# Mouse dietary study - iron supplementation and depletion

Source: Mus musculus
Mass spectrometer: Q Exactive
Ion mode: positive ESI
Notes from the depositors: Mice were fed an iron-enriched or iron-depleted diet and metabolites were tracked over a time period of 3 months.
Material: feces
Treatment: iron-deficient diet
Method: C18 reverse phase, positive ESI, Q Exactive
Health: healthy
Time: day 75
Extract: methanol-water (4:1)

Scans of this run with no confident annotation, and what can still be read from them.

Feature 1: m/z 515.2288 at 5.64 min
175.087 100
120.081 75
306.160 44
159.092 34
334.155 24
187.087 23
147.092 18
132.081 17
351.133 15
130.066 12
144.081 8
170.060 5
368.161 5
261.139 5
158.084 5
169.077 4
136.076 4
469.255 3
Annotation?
[M+H]+ of C29H30N4O5; probably NC(Cc1ccccc1)C(=O)NC(Cc1c[nH]c2ccccc12)C(=O)NC(Cc1ccc(O)cc1)C(=O)O or a near isomer. Class: Polypeptides.
Structure candidates for C29H30N4O5 [M+H]+, most likely first: NC(Cc1ccccc1)C(=O)NC(Cc1c[nH]c2ccccc12)C(=O)NC(Cc1ccc(O)cc1)C(=O)O (78%); something else (22%)
Peaks: 368.161 C20H22N3O4+; 351.133 C20H19N2O4+; 334.155 C20H20N3O2+; 306.160 C19H20N3O+; 261.139 C18H17N2+; 187.087 C11H11N2O+; 175.087 C10H11N2O+; 170.060 C11H8NO+; 169.077 C11H9N2+; 159.092 C10H11N2+; 147.092 C9H11N2+; 144.081 C10H10N+; 132.081 C9H10N+; 130.066 C9H8N+; 120.081 C8H10N+

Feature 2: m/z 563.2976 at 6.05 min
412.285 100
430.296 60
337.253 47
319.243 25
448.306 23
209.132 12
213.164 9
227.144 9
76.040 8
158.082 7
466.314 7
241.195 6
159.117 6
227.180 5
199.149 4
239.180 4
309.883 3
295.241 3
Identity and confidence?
[M+NH4]+ of C26H43NO9S; a weak lead is CC(CCC(=O)NCC(=O)O)C1CCC2C3C(O)CC4CC(OS(=O)(=O)O)CCC4(C)C3CC(O)C12C or something close to it. Class: Steroids and steroid derivatives.
Structure candidates for C26H43NO9S [M+NH4]+, most likely first: CC(CCC(=O)NCC(=O)O)C1CCC2C3C(O)CC4CC(OS(=O)(=O)O)CCC4(C)C3CC(O)C12C (27%); CC(CCC(=O)NCC(=O)O)C1CCC2C3C(OS(=O)(=O)O)CC4CC(O)CCC4(C)C3CC(O)C12C (8%); something else (65%)
Peaks: 412.285 C23H40O6+•; 241.195 C18H25+; 227.180 C17H23+; 227.144 C16H19O+; 213.164 C16H21+; 159.117 C12H15+; 158.082 C7H12NO3+; 76.040 C2H6NO2+

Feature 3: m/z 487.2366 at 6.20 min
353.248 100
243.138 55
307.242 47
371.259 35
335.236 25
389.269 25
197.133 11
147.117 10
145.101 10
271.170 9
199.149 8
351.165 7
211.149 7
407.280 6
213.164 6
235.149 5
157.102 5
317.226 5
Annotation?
Likely formula C24H38O8S ([M+H]+, ion C24H39O8S+).

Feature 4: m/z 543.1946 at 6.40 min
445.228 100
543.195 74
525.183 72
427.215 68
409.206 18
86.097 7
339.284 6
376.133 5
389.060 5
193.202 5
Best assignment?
By mass alone: 86.097 C5H12N+. Formula candidates: C23H35N4O7S2+ 0.16.

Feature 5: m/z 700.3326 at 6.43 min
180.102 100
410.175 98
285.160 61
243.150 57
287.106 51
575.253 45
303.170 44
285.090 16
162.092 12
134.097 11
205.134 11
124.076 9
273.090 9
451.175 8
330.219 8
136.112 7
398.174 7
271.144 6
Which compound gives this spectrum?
By mass alone: 136.112 C9H14N+, 134.097 C9H12N+.

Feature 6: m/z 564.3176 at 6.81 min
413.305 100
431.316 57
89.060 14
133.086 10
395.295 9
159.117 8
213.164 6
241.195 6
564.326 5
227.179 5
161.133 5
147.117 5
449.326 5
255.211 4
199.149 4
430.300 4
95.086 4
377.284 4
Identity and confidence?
Formula candidates: C30H46NO9+ 0.78. If C30H46NO9+: main product ions: 449.326 C27H45O5+, 431.316 C27H43O4+, 413.305 C27H41O3+, 395.295 C27H39O2+, 255.211 C19H27+, 241.195 C18H25+, 213.164 C16H21+, 199.149 C15H19+, 161.133 C12H17+, 159.117 C12H15+, 147.117 C11H15+, 133.086 C6H13O3+, 89.060 C4H9O2+.

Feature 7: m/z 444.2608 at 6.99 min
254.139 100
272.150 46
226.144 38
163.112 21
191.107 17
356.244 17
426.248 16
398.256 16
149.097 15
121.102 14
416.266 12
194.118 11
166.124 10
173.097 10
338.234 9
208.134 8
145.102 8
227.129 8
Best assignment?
Likely formula C22H37NO8 ([M+H]+, ion C22H38NO8+).
Peaks: 426.248 C22H36NO7+ loss of H2O; 416.266 C21H38NO7+ loss of CO; 398.256 C21H36NO6+ loss of CH2O2; 356.244 C19H34NO5+ loss of C3H4O3; 338.234 C19H32NO4+; 272.150 C13H22NO5+; 254.139 C13H20NO4+; 227.129 C12H19O4+; 226.144 C12H20NO3+; 208.134 C12H18NO2+; 194.118 C11H16NO2+; 191.107 C12H15O2+; 173.097 C12H13O+; 166.124 C10H16NO+; 163.112 C11H15O+; 149.097 C10H13O+; 145.102 C11H13+; 121.102 C9H13+

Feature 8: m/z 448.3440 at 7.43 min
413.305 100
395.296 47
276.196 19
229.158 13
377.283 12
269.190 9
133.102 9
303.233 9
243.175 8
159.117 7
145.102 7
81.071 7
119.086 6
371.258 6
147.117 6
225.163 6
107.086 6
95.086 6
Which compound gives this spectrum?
[M+NH4]+ of C27H42O4; a weak lead is CC(CCCC(C)C1CCC2C3C(O)CC4=CC(=O)CCC4(C)C3CCC12C)C(=O)O or something close to it. Class: Steroids and steroid derivatives.
Structure candidates for C27H42O4 [M+NH4]+, most likely first: CC(CCCC(C)C1CCC2C3C(O)CC4=CC(=O)CCC4(C)C3CCC12C)C(=O)O (26%); something else (74%)
Peaks: 413.305 C27H41O3+ loss of H2O + NH3; 395.296 C27H39O2+ loss of 2 H2O + NH3; 377.283 C27H37O+ loss of H9NO3; 371.258 C24H35O3+ loss of C3H11NO; 303.233 C20H31O2+; 276.196 C17H26NO2+; 243.175 C17H23O+; 229.158 C16H21O+; 225.163 C17H21+; 159.117 C12H15+; 147.117 C11H15+; 145.102 C11H13+; 133.102 C10H13+; 119.086 C9H11+; 107.086 C8H11+; 95.086 C7H11+; 81.071 C6H9+

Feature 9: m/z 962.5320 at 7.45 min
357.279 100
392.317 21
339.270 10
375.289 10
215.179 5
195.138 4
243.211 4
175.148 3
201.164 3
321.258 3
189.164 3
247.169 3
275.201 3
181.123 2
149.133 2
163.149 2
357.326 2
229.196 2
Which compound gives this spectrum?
[2M+NH4]+ of C24H40O7S; a weak lead is CC(CCC(=O)O)C1CCC2C3CCC4CC(OS(=O)(=O)O)CCC4(C)C3CC(O)C12C or something close to it. Another ion of the same compound would help confirm this.
Peaks: 392.317 C24H42NO3+; 375.289 C24H39O3+; 357.279 C24H37O2+; 339.270 C24H35O+; 215.179 C16H23+

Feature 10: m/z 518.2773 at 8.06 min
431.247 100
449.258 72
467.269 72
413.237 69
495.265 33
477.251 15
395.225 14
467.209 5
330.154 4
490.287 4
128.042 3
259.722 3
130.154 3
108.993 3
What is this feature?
Formula candidates: C25H44NO8S+ 0.13.

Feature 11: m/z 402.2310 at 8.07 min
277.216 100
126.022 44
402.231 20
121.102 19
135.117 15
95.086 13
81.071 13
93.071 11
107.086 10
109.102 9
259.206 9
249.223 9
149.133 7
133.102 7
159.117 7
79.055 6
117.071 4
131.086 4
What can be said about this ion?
A weak lead: FA 18:3;O amide of taurine, C20H35NO5S, [M+H]+.
Peaks: 402.231 C20H36NO5S+ (precursor); 277.216 C18H29O2+; 259.206 C18H27O+; 249.223 C17H29O+; 159.117 C12H15+; 149.133 C11H17+; 135.117 C10H15+; 133.102 C10H13+; 131.086 C10H11+; 126.022 C2H8NO3S+; 121.102 C9H13+; 117.071 C9H9+; 109.102 C8H13+; 107.086 C8H11+; 95.086 C7H11+; 93.071 C7H9+; 81.071 C6H9+; 79.055 C6H7+

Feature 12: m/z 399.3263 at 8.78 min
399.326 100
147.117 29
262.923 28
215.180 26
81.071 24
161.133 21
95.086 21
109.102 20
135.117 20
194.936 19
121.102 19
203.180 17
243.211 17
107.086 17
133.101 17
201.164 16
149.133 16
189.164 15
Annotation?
Likely formula C27H46O4 ([M+H-2H2O]+, ion C27H43O2+). Class: Steroids and steroid derivatives.
Structure candidates, most likely first: 3beta,7beta-Dihydroxy-5beta-cholestan-26-oic acid, CC(CCCC(C)C1CCC2C3C(O)CC4CC(O)CCC4(C)C3CCC12C)C(=O)O as [M+H-2H2O]+ (18%); 3-hydroxy-5-cholestenoic acid, CC(CCCC(C)C1CCC2C3CC=C4CC(O)CCC4(C)C3CCC12C)C(=O)O as [M+H-H2O]+ (18%); something else (64%)
Peaks: 399.326 C27H43O2+ (precursor); 243.211 C18H27+; 215.180 C16H23+; 203.180 C15H23+; 201.164 C15H21+; 189.164 C14H21+; 161.133 C12H17+; 149.133 C11H17+; 147.117 C11H15+; 135.117 C10H15+; 133.101 C10H13+; 121.102 C9H13+; 109.102 C8H13+; 107.086 C8H11+; 95.086 C7H11+; 81.071 C6H9+

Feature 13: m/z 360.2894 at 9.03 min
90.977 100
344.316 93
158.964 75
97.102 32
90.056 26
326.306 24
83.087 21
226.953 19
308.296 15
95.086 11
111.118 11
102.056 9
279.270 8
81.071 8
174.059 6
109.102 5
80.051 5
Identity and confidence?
Composition C23H38NO2+; not identified further. A better scan would help confirm this. Much of the strong signal is not assigned to this ion.

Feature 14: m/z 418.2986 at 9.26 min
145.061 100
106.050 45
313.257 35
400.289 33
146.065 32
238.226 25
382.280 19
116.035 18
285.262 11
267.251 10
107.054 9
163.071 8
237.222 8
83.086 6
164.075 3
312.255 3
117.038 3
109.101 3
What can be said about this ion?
Tentative composition C21H41N2O6+. The selected precursor is its M+1 isotope peak.

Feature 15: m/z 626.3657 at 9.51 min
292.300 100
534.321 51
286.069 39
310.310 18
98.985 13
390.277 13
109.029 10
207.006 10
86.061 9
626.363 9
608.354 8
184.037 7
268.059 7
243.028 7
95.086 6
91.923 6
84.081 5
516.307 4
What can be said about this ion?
Tentative composition C29H57NO11P+.
Peaks: 626.363 C29H57NO11P+ (precursor); 534.321 C26H49NO8P+ loss of C3H8O3; 390.277 C20H41NO4P+; 310.310 C20H40NO+; 292.300 C20H38N+; 286.069 C8H17NO8P+; 268.059 C8H15NO7P+; 243.028 C6H12O8P+; 207.006 C6H8O6P+; 184.037 C4H11NO5P+; 109.029 C6H5O2+; 98.985 H4O4P+; 95.086 C7H11+; 86.061 C4H8NO+; 84.081 C5H10N+
